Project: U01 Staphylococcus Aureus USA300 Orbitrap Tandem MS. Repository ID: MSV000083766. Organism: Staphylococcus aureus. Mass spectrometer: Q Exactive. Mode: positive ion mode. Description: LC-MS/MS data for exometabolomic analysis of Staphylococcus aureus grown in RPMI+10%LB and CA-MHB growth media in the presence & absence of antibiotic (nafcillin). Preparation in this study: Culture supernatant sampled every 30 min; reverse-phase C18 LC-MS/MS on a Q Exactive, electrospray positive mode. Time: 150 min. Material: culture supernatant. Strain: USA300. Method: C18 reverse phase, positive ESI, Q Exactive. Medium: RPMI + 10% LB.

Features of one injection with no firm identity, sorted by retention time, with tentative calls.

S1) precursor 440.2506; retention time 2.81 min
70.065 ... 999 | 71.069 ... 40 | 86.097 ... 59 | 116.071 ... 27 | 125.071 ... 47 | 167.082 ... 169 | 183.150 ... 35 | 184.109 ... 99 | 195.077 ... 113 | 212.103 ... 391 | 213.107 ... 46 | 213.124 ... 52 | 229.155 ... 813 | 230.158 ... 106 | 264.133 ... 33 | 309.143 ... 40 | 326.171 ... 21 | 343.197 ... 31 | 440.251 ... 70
Likely formula C20H33N5O6 ([M+H]+, ion C20H34N5O6+). A better scan would help confirm this.
Peak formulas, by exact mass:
440.251: C20H34N5O6+ (precursor)
229.155: C11H21N2O3+
213.124: C10H17N2O3+
212.103: C9H14N3O3+
195.077: C9H11N2O3+
184.109: C8H14N3O2+
167.082: C8H11N2O2+
125.071: C6H9N2O+
86.097: C5H12N+
70.065: C4H8N+
Possible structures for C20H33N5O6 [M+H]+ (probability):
CCC(C)C(N)C(=O)N1CCCC1C(=O)NC(CC(N)=O)C(=O)N1CCCC1C(=O)O (in silico) 12%
none of these 88%

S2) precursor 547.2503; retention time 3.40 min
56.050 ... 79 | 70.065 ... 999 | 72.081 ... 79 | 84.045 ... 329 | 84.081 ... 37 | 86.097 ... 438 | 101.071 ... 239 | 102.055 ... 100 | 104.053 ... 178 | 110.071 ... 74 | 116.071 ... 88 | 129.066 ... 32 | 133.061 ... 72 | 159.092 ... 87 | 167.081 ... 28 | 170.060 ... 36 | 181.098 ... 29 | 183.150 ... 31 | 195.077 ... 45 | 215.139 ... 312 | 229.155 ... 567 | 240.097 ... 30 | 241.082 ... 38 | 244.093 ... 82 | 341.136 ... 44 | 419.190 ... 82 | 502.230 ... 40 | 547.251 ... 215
Likely formula C23H36N6O8 ([M+Na]+, ion C23H36N6NaO8+). Likely class: Polypeptides. Another ion of the same compound would help confirm this.
Peak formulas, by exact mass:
547.251: C23H36N6NaO8+ (precursor)
502.230: C22H33N5NaO7+ loss of CH3NO
244.093: C9H14N3O5+
229.155: C11H21N2O3+
215.139: C10H19N2O3+
195.077: C9H11N2O3+
159.092: C10H11N2+
133.061: C4H9N2O3+
116.071: C5H10NO2+
110.071: C5H8N3+
102.055: C4H8NO2+
101.071: C4H9N2O+
86.097: C5H12N+
84.045: C4H6NO+
72.081: C4H10N+
70.065: C4H8N+
56.050: C3H6N+

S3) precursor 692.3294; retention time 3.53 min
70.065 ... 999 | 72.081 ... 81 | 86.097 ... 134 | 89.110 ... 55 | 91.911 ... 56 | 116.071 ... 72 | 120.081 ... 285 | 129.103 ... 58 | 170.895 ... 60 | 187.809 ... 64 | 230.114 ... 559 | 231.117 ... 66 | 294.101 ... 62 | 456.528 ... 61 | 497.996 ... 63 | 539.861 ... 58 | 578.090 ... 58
Best ion formula, uncertain: C36H46N5O9+.
Peak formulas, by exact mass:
230.114: C9H16N3O4+
129.103: C6H13N2O+
120.081: C8H10N+
116.071: C5H10NO2+
86.097: C5H12N+
72.081: C4H10N+
70.065: C4H8N+

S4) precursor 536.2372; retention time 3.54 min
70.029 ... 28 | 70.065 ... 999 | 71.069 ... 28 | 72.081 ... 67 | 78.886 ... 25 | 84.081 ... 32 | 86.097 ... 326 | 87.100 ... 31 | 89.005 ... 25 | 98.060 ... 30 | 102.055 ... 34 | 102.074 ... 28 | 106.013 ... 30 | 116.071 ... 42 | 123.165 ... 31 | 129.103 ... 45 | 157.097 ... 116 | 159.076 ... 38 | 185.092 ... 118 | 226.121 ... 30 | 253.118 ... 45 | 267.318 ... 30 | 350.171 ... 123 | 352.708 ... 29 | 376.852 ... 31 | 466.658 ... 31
By mass alone: 157.097 C7H13N2O2+, 86.097 C5H12N+, 72.081 C4H10N+, 70.065 C4H8N+. Commonly read as 86.097 (leucine or isoleucine immonium), 70.065 (proline immonium), though other structures fit. Tentative formulas, best first: C27H35N3NaO7+, score 0.12.

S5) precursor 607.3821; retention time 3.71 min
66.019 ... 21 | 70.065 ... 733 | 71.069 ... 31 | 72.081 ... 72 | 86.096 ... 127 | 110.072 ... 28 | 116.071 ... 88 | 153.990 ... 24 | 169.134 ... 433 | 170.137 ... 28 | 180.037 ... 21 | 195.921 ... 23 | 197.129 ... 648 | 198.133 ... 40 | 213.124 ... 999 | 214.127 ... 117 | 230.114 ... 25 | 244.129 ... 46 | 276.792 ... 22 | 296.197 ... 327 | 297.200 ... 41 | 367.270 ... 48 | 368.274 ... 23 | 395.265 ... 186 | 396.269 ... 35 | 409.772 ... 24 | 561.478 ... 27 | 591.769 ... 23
Tentatively CC(C)C(NC(=O)C1CCCN1)C(=O)NC(C(=O)NC(C(=O)N1CCCC1C(=O)N1CCCC1C(=O)O)C(C)C)C(C)C or a related isomer (C30H50N6O7, [M+H]+). Likely class: Polypeptides.
Peak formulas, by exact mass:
395.265: C20H35N4O4+
296.197: C15H26N3O3+
244.129: C10H18N3O4+
213.124: C10H17N2O3+
197.129: C10H17N2O2+
169.134: C9H17N2O+
116.071: C5H10NO2+
86.096: C5H12N+
72.081: C4H10N+
70.065: C4H8N+
Possible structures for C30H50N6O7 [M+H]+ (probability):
CC(C)C(NC(=O)C1CCCN1)C(=O)NC(C(=O)NC(C(=O)N1CCCC1C(=O)N1CCCC1C(=O)O)C(C)C)C(C)C 61%
none of these 39%

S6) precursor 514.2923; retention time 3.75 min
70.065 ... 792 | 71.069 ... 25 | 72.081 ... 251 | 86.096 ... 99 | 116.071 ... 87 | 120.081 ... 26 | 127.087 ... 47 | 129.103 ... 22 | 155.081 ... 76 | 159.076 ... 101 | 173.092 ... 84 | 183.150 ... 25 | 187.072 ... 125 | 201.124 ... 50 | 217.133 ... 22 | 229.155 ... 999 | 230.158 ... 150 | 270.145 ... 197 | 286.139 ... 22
By mass alone: 173.092 C7H13N2O3+, 159.076 C6H11N2O3+, 155.081 C7H11N2O2+, 116.071 C5H10NO2+, 86.096 C5H12N+, 72.081 C4H10N+, 70.065 C4H8N+. Commonly read as 70.065 (proline immonium), though other structures fit. Tentative formulas, best first: C28H40N3O6+, score 0.11.

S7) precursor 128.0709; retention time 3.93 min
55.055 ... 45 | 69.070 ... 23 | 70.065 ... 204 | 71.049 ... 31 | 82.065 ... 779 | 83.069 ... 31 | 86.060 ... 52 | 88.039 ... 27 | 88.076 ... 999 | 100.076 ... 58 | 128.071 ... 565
Likely formula C6H9NO2 ([M+H]+, ion C6H10NO2+). Likely class: Carboxylic acids and derivatives.
Peak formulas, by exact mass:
128.071: C6H10NO2+ (precursor)
100.076: C5H10NO+ loss of CO
86.060: C4H8NO+ loss of C2H2O
82.065: C5H8N+ loss of CH2O2
70.065: C4H8N+ loss of C2H2O2
55.055: C4H7+ loss of C2H3NO2
Possible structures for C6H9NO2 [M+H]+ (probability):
2,3,4,5-tetrahydropyridine-2-carboxylic acid, O=C(O)C1CCCC=N1 10%
4-methyl-2,3-dihydro-1H-pyrrole-2-carboxylic acid, CC1=CNC(C(=O)O)C1 6%
none of these 84%

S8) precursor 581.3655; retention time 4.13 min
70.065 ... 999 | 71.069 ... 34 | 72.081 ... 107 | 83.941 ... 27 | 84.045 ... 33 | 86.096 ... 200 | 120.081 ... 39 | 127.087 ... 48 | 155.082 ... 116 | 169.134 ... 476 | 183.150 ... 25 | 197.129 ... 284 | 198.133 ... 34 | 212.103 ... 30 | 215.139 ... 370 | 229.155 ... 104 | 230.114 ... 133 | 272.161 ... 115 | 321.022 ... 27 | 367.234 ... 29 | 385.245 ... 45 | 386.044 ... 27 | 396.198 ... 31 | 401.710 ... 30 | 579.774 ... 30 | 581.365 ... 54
Tentatively CC(C)CC(NC(=O)C(NC(=O)C1CCCN1)C(C)C)C(=O)NCC(=O)N1CCCC1C(=O)NC(C(=O)O)C(C)C or a related isomer (C28H48N6O7, [M+H]+). Likely class: Polypeptides.
Peak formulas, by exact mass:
581.365: C28H49N6O7+ (precursor)
385.245: C18H33N4O5+
272.161: C12H22N3O4+
230.114: C9H16N3O4+
229.155: C11H21N2O3+
215.139: C10H19N2O3+
197.129: C10H17N2O2+
169.134: C9H17N2O+
155.082: C7H11N2O2+
127.087: C6H11N2O+
86.096: C5H12N+
72.081: C4H10N+
70.065: C4H8N+
Possible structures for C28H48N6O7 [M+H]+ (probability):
CC(C)CC(NC(=O)C(NC(=O)C1CCCN1)C(C)C)C(=O)NCC(=O)N1CCCC1C(=O)NC(C(=O)O)C(C)C 42%
none of these 58%
